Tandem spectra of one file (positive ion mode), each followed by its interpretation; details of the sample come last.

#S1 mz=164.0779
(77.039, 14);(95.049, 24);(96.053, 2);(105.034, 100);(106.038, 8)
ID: Ion formula C10H11O2+; adduct and structure open. The selected precursor is its M+1 isotope peak. Elutes at 271 s.

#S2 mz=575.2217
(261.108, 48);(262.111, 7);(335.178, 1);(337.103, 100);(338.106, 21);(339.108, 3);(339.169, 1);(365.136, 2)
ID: Fragments: 337.103 C18H18NaO5+, 261.108 C13H18NaO4+. Tentative composition C31H36NaO9+. Elutes at 270 s.

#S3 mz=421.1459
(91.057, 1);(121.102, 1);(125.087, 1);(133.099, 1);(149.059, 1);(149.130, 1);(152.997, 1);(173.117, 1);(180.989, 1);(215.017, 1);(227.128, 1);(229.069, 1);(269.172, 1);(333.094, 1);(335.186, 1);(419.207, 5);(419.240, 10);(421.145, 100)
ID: Tentative composition C19H26NaO9+. A better scan would help confirm this. Elutes at 268 s.

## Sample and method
Source: Homo sapiens
Mass spectrometer: maXis
Preparation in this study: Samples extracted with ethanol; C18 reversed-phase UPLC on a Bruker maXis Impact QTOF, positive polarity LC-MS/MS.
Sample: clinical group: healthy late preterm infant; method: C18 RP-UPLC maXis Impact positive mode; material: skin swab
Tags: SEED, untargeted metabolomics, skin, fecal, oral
